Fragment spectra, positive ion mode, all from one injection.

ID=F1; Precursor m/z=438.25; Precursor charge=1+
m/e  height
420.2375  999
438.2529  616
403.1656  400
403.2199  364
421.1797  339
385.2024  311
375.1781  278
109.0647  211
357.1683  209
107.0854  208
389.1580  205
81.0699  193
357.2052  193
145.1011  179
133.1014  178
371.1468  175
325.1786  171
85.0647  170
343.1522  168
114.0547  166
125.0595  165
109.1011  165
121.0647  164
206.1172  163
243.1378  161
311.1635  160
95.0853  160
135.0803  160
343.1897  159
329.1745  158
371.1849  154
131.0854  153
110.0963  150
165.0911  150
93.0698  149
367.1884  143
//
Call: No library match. Formula: undetermined. Low-mass fragments fit 165.0911 C10H13O2+, 135.0803 C9H11O+, 131.0854 C10H11+, 125.0595 C7H9O2+, 121.0647 C8H9O+, 114.0547 C5H8NO2+, 110.0963 C7H12N+, 109.1011 C8H13+, 109.0647 C7H9O+, 107.0854 C8H11+, 95.0853 C7H11+, 93.0698 C7H9+, 85.0647 C5H9O+, 81.0699 C6H9+. tR 7.6 min.

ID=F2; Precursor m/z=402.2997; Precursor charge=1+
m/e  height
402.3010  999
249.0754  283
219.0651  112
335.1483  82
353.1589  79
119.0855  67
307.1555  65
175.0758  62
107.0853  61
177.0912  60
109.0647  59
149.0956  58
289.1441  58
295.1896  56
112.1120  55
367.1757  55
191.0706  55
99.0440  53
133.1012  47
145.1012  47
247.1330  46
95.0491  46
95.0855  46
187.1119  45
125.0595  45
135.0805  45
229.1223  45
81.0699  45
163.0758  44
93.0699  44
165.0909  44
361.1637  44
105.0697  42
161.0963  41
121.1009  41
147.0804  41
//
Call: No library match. Formula: undetermined. Low-mass fragments fit 165.0909 C10H13O2+, 149.0956 C10H13O+, 135.0805 C9H11O+, 125.0595 C7H9O2+, 121.1009 C9H13+, 119.0855 C9H11+, 112.1120 C7H14N+, 109.0647 C7H9O+, 107.0853 C8H11+, 105.0697 C8H9+, 99.0440 C5H7O2+, 95.0855 C7H11+, 95.0491 C6H7O+, 93.0699 C7H9+, 81.0699 C6H9+. tR 7.5 min.

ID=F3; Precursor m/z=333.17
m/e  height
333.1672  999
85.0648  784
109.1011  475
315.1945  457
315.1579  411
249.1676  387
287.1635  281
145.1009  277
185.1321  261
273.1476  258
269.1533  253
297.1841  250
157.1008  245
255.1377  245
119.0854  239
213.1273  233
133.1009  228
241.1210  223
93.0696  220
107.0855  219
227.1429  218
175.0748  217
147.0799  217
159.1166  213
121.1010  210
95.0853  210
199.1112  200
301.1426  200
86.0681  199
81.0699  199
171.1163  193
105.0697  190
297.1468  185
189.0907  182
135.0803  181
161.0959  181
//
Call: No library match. Formula: undetermined. Low-mass fragments fit 171.1163 C13H15+, 159.1166 C12H15+, 157.1008 C12H13+, 135.0803 C9H11O+, 121.1010 C9H13+, 119.0854 C9H11+, 109.1011 C8H13+, 107.0855 C8H11+, 105.0697 C8H9+, 95.0853 C7H11+, 93.0696 C7H9+, 85.0648 C5H9O+, 81.0699 C6H9+. tR 8.3 min.

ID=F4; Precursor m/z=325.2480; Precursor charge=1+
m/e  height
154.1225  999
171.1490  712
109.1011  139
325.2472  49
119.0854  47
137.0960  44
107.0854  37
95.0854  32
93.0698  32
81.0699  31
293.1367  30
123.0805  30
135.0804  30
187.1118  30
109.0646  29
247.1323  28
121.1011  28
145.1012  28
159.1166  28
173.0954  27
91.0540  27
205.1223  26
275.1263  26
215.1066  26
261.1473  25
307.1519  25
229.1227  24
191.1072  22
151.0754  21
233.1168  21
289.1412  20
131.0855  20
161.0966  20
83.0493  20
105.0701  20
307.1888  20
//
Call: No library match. Formula: undetermined. Low-mass fragments fit 171.1490 C9H19N2O+, 154.1225 C9H16NO+, 109.1011 C8H13+. tR 7.7 min.

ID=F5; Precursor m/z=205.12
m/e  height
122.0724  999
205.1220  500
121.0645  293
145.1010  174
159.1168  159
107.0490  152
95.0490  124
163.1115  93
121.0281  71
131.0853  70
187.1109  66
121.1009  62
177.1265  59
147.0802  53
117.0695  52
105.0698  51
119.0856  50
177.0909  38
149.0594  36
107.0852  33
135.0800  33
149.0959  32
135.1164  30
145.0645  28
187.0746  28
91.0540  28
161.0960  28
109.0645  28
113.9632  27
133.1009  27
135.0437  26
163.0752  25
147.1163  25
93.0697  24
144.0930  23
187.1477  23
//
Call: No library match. Formula: undetermined. Low-mass fragments fit 163.1115 C11H15O+, 131.0853 C10H11+, 121.1009 C9H13+, 117.0695 C9H9+, 95.0490 C6H7O+. tR 9.0 min.

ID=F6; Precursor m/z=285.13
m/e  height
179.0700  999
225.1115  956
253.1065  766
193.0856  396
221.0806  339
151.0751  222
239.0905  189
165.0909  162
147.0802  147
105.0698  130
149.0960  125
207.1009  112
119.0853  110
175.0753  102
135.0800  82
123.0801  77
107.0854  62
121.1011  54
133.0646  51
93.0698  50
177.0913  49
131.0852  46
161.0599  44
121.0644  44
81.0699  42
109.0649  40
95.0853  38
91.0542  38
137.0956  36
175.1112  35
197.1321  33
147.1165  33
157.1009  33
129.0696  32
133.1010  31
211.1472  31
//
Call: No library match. Formula: undetermined. Low-mass fragments fit 149.0960 C10H13O+, 135.0800 C9H11O+, 123.0801 C8H11O+, 121.1011 C9H13+, 119.0853 C9H11+, 107.0854 C8H11+, 105.0698 C8H9+. tR 8.1 min.

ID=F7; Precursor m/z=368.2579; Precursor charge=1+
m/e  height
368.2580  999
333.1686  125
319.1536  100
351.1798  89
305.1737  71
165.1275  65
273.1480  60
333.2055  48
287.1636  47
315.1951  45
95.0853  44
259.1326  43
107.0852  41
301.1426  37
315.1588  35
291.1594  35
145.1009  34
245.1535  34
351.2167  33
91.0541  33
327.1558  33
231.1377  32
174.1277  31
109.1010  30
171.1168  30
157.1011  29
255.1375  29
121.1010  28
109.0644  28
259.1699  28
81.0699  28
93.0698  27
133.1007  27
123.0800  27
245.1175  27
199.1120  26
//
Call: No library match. Formula: undetermined. Low-mass fragments fit 174.1277 C12H16N+, 171.1168 C13H15+, 165.1275 C11H17O+, 157.1011 C12H13+, 123.0800 C8H11O+, 121.1010 C9H13+, 109.1010 C8H13+, 109.0644 C7H9O+, 107.0852 C8H11+, 95.0853 C7H11+, 93.0698 C7H9+, 91.0541 C7H7+, 81.0699 C6H9+. Commonly read as 91.0541 (benzyl or tropylium), though other structures fit. tR 8.3 min.

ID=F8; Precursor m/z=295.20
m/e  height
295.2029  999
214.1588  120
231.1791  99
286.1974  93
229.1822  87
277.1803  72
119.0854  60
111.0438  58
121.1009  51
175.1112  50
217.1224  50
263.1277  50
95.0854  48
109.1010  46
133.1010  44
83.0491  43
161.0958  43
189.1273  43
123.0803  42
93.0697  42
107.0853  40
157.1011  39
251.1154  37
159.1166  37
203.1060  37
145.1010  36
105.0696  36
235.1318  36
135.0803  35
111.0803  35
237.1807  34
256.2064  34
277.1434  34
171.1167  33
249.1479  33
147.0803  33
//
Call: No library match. Formula: undetermined. Low-mass fragments fit 159.1166 C12H15+, 135.0803 C9H11O+, 123.0803 C8H11O+, 121.1009 C9H13+, 119.0854 C9H11+, 111.0803 C7H11O+, 111.0438 C6H7O2+, 109.1010 C8H13+, 107.0853 C8H11+, 105.0696 C8H9+, 95.0854 C7H11+, 93.0697 C7H9+, 83.0491 C5H7O+. tR 9.1 min.

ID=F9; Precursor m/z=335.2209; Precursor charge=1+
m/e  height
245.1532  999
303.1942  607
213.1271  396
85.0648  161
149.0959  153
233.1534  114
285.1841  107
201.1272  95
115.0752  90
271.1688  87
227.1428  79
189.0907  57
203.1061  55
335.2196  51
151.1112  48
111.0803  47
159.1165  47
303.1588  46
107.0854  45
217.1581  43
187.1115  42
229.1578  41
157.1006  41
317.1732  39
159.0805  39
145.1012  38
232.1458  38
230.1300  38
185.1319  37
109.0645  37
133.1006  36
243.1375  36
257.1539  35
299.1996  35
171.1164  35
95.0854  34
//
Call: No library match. Formula: undetermined. Low-mass fragments fit 149.0959 C10H13O+, 115.0752 C6H11O2+, 85.0648 C5H9O+. tR 9.2 min.

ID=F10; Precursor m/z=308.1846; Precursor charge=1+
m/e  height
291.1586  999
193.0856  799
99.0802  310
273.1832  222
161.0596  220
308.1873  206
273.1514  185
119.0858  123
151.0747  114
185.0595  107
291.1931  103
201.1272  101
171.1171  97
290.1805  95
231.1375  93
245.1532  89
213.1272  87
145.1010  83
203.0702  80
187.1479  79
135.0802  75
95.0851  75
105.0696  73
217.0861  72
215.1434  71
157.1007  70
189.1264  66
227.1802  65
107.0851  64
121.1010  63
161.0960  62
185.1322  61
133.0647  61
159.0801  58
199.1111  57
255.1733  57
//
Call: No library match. Formula: undetermined. Low-mass fragments fit 171.1171 C13H15+, 157.1007 C12H13+, 135.0802 C9H11O+, 121.1010 C9H13+, 119.0858 C9H11+, 107.0851 C8H11+, 105.0696 C8H9+, 99.0802 C6H11O+, 95.0851 C7H11+. tR 8.9 min.

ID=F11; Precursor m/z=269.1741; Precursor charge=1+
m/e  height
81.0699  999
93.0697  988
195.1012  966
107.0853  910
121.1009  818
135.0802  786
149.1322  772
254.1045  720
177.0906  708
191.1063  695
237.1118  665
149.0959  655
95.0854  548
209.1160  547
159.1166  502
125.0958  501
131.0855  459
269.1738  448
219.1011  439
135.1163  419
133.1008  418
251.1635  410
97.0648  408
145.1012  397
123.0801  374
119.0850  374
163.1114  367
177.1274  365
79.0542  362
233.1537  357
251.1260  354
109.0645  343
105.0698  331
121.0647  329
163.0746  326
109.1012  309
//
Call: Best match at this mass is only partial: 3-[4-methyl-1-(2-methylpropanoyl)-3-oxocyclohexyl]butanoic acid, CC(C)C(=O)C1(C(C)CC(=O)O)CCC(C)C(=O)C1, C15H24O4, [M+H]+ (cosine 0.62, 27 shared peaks). Formula: undetermined. Low-mass fragments fit 163.1114 C11H15O+, 149.1322 C11H17+, 149.0959 C10H13O+, 135.1163 C10H15+, 135.0802 C9H11O+, 125.0958 C8H13O+, 123.0801 C8H11O+, 121.1009 C9H13+, 121.0647 C8H9O+, 119.0850 C9H11+, 109.1012 C8H13+, 109.0645 C7H9O+, 107.0853 C8H11+, 105.0698 C8H9+, 97.0648 C6H9O+, 95.0854 C7H11+, 93.0697 C7H9+, 81.0699 C6H9+, 79.0542 C6H7+. tR 7.5 min.

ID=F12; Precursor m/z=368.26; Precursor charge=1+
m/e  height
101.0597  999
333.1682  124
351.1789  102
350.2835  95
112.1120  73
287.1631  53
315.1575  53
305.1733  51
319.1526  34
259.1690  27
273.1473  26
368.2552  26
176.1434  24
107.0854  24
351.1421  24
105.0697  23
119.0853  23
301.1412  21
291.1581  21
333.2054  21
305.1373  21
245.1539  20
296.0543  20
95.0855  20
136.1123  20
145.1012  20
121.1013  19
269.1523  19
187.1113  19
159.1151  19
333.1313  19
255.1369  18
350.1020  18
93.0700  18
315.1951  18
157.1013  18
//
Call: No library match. Formula: undetermined. Low-mass fragments fit 112.1120 C7H14N+, 101.0597 C5H9O2+. tR 7.1 min.

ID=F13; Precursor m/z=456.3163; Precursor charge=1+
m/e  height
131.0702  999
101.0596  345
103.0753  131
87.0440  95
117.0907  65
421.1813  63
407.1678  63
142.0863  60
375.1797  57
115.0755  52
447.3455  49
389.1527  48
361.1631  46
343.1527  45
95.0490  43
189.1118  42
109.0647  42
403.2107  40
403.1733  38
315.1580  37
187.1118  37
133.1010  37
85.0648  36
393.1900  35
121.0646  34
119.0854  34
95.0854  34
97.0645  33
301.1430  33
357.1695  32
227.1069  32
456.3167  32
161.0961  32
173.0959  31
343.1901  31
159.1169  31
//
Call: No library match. Formula: undetermined. Low-mass fragments fit 142.0863 C7H12NO2+, 131.0702 C6H11O3+, 117.0907 C6H13O2+, 115.0755 C6H11O2+, 103.0753 C5H11O2+, 101.0596 C5H9O2+, 87.0440 C4H7O2+. tR 7.1 min.

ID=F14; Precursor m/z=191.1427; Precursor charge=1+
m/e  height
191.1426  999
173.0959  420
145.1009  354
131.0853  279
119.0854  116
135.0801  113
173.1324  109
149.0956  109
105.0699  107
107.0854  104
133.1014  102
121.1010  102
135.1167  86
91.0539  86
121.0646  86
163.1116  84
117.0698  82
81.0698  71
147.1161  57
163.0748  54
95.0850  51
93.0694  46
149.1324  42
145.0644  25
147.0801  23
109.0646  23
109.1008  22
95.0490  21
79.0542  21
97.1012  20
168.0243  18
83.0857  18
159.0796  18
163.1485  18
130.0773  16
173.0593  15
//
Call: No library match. Formula: undetermined. Low-mass fragments fit 173.1324 C13H17+, 163.1116 C11H15O+, 149.1324 C11H17+, 149.0956 C10H13O+, 147.1161 C11H15+, 135.1167 C10H15+, 135.0801 C9H11O+, 131.0853 C10H11+, 121.1010 C9H13+, 121.0646 C8H9O+, 119.0854 C9H11+, 117.0698 C9H9+, 109.1008 C8H13+, 109.0646 C7H9O+, 107.0854 C8H11+, 105.0699 C8H9+, 95.0850 C7H11+, 95.0490 C6H7O+, 93.0694 C7H9+, 91.0539 C7H7+, 81.0698 C6H9+. Commonly read as 91.0539 (benzyl or tropylium), though other structures fit. tR 9.2 min.

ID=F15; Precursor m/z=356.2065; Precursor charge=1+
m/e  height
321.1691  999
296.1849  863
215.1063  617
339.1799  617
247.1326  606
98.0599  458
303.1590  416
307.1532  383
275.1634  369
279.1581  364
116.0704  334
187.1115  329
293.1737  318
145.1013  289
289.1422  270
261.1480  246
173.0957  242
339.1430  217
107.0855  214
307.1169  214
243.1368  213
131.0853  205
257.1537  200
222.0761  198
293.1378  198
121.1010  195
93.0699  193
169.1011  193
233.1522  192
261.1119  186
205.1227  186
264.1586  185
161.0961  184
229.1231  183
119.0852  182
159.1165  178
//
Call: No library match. Formula: undetermined. Low-mass fragments fit 159.1165 C12H15+, 131.0853 C10H11+, 121.1010 C9H13+, 119.0852 C9H11+, 116.0704 C5H10NO2+, 107.0855 C8H11+, 98.0599 C5H8NO+, 93.0699 C7H9+. tR 7.4 min.

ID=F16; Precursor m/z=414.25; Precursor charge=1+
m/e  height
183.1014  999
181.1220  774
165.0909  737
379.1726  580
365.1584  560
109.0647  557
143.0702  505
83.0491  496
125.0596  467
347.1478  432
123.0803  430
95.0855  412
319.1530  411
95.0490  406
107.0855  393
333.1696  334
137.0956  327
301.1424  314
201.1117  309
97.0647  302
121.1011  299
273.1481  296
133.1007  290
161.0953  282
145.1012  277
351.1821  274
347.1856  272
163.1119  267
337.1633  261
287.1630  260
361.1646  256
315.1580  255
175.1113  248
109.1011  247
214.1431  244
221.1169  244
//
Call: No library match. Formula: undetermined. Low-mass fragments fit 165.0909 C10H13O2+, 163.1119 C11H15O+, 143.0702 C7H11O3+, 137.0956 C9H13O+, 125.0596 C7H9O2+, 123.0803 C8H11O+, 121.1011 C9H13+, 109.1011 C8H13+, 109.0647 C7H9O+, 107.0855 C8H11+, 97.0647 C6H9O+, 95.0855 C7H11+, 95.0490 C6H7O+, 83.0491 C5H7O+. tR 7.4 min.
